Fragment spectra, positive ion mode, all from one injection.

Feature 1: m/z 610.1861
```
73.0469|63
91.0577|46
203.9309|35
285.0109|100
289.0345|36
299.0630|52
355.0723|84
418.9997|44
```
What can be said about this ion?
Likely siloxane background ion. Estimated probability 0.95. RT = 2.5 min Collision energy 30.

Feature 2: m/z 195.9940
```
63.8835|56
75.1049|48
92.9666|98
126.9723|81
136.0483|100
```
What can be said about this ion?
Likely inorganic or metal-containing ion. Estimated probability 0.65. RT = 2.5 min Collision energy 30.

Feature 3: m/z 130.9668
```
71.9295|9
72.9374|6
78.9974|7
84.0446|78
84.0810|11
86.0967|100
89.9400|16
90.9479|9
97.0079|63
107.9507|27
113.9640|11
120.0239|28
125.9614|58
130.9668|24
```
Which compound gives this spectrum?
No confident formula. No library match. RT = 2.5 min Collision energy 30.

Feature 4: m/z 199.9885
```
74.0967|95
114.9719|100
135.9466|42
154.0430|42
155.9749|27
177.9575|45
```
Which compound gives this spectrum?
Likely metal adduct ion. Estimated probability 0.54. RT = 2.5 min Collision energy 30.

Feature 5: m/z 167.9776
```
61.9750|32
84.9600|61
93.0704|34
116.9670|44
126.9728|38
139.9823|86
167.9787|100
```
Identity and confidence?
Likely inorganic or metal-containing ion. Estimated probability 0.80. RT = 2.6 min Collision energy 30.

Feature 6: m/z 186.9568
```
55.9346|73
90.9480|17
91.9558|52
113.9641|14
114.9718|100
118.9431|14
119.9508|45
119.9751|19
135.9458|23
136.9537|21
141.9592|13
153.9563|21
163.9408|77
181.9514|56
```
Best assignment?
Likely inorganic or metal-containing ion. Estimated probability 0.80. RT = 2.5 min Collision energy 30.

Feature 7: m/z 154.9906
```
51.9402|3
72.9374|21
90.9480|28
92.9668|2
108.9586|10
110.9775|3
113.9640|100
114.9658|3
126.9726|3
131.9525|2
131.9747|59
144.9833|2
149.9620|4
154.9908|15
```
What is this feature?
Likely inorganic or metal-containing ion. Estimated probability 0.80. RT = 2.5 min Collision energy 30.

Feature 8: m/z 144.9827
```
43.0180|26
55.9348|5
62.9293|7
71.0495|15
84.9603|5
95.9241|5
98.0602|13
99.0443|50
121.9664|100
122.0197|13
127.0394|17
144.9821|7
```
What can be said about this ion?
Likely inorganic or metal-containing ion. This scan alone may not settle the call. Estimated probability 0.78. The spectrum may be mixed. RT = 2.5 min Collision energy 30.

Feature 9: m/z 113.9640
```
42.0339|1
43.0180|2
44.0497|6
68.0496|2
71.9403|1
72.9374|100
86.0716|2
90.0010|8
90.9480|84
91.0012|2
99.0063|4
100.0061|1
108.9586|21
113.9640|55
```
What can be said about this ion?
Probably not a sample metabolite as such: iron adduct ion, FeC2H4NO+. Estimated probability 0.97. RT = 2.5 min Collision energy 30.

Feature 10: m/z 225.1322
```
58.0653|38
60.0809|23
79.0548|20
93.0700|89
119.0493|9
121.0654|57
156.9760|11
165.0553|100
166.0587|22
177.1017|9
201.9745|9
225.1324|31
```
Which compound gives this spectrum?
The ion is C12H18NO3+. The selected precursor is its M+1 isotope peak. Estimated probability 0.98. RT = 2.6 min Collision energy 30.

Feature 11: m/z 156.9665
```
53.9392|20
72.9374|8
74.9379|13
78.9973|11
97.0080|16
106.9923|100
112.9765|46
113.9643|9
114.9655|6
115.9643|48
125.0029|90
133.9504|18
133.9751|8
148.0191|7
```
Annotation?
Likely inorganic or metal-containing ion. Estimated probability 0.80. RT = 2.5 min Collision energy 30.

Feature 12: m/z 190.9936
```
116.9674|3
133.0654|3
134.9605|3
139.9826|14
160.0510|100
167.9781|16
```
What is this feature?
Likely inorganic or metal-containing ion. This scan alone may not settle the call. Estimated probability 0.78. RT = 2.5 min Collision energy 30.

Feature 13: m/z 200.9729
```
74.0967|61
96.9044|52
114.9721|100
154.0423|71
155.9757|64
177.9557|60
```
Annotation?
Likely inorganic or metal-containing ion. Estimated probability 0.80. RT = 2.6 min Collision energy 30.

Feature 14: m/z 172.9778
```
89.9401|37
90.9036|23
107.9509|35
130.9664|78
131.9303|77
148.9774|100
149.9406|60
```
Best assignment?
Likely inorganic or metal-containing ion. Estimated probability 0.80. RT = 2.5 min Collision energy 30.

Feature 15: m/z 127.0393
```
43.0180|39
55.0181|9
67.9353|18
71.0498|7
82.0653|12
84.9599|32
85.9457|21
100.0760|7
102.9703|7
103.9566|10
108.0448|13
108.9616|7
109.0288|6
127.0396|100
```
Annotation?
The ion is C6H7O3+. RT = 2.6 min Collision energy 30.

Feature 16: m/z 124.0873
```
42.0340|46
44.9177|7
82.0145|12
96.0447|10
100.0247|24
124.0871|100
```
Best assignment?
The ion is C6H10N3+. RT = 2.5 min Collision energy 30.

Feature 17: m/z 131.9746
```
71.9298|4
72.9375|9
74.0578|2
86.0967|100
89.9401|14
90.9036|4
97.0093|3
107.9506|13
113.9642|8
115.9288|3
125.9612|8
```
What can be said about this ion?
Probably not a sample metabolite as such: iron adduct ion, FeC2H6NO2+. This scan alone may not settle the call. Estimated probability 0.95. The spectrum may be mixed. RT = 2.5 min Collision energy 30.

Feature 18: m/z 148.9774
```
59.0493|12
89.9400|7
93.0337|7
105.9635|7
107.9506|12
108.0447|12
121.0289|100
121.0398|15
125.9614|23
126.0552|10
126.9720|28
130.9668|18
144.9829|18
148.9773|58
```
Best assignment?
Probably not a sample metabolite as such: iron adduct ion, FeC3H6N2Na+. This scan alone may not settle the call. Estimated probability 0.94. RT = 2.6 min Collision energy 30.

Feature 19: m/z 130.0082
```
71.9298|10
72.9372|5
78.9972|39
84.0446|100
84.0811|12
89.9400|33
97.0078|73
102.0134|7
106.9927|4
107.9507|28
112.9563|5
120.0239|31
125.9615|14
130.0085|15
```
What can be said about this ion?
Probably not a sample metabolite as such: aluminium adduct ion, AlC3H5NO3+. Estimated probability 0.52. The spectrum may be mixed. RT = 2.5 min Collision energy 30.

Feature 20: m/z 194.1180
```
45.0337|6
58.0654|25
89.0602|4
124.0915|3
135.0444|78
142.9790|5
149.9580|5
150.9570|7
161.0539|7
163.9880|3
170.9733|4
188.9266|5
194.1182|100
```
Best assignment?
[M]+ of C11H16NO2; best candidate, uncertain: (4-carboxyphenyl)methyl-trimethylazanium, C[N+](C)(C)Cc1ccc(C(=O)O)cc1. Estimated probability 0.54. RT = 2.5 min Collision energy 30.
Annotated peaks: 45.0337 C2H5O+ (loss of C9H11NO) | 58.0654 C3H8N+ (loss of C8H8O2) | 135.0444 C8H7O2+ (loss of C3H9N) | 194.1182 precursor
Ranked candidates for C11H16NO2 [M]+: (4-carboxyphenyl)methyl-trimethylazanium, C[N+](C)(C)Cc1ccc(C(=O)O)cc1 54% | (3-carboxyphenyl)methyl-trimethylazanium, C[N+](C)(C)Cc1cccc(C(=O)O)c1 6% | not listed 40%

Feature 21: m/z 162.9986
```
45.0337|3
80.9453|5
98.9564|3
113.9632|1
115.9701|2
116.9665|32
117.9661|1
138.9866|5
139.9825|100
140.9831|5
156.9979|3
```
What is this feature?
Likely inorganic or metal-containing ion. Estimated probability 0.80. RT = 2.5 min Collision energy 30.

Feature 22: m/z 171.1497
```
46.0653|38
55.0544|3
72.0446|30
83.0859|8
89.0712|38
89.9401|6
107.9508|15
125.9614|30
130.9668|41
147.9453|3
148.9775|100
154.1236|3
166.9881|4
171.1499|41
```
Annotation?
Tentative composition C9H19N2O+. Much of the strong signal is not assigned to this ion. RT = 2.5 min Collision energy 30.

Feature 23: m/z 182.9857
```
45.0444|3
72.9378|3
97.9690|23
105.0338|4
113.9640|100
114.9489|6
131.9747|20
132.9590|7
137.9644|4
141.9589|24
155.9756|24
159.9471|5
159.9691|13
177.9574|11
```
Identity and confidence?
Likely inorganic or metal-containing ion. Estimated probability 0.80. RT = 2.5 min Collision energy 30.

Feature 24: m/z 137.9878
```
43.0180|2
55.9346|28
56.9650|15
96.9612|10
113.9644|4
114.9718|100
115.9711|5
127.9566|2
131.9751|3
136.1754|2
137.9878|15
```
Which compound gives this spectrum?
Likely inorganic or metal-containing ion. Estimated probability 0.80. RT = 2.5 min Collision energy 30.

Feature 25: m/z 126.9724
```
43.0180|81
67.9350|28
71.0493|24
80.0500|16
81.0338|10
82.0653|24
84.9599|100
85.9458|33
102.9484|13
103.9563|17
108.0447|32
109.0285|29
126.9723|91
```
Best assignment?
Likely inorganic or metal-containing ion. Estimated probability 0.80. The spectrum may be mixed. RT = 2.5 min Collision energy 30.

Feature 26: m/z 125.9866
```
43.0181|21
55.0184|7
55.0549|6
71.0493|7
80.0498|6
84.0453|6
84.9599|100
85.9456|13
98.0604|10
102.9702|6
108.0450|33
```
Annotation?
Likely inorganic or metal-containing ion. Estimated probability 0.80. RT = 2.5 min Collision energy 30.

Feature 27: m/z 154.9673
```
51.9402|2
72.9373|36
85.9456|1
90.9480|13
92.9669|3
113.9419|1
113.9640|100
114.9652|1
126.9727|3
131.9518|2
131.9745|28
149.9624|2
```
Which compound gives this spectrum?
Likely inorganic or metal-containing ion. Estimated probability 0.80. The spectrum may be mixed. RT = 2.5 min Collision energy 30.

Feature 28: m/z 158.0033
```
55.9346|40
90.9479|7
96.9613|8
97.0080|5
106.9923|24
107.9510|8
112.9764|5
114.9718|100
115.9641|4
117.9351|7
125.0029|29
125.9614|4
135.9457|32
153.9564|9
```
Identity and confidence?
Likely inorganic or metal-containing ion. Estimated probability 0.80. RT = 2.5 min Collision energy 30.

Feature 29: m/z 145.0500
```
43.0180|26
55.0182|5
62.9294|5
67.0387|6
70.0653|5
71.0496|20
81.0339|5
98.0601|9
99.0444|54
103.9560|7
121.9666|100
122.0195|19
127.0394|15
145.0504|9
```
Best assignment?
The ion is C6H9O4+. Much of the strong signal is not assigned to this ion. RT = 2.5 min Collision energy 30.

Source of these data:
Source: Chryseobacterium timonianum
MS platform: Thermo Orbitrap Exploris 120
Sample metadata: method: positive ion mode; strain: isolate C5; material: sterilized milk culture; treatment: psychrophilic isolate inoculated, 6.5 C for 10 days; group: psychrophile; chromatography: Reversed phase; ACQUITY UPLC HSS T3 (150 x 2.1mm,1.8um)
Study: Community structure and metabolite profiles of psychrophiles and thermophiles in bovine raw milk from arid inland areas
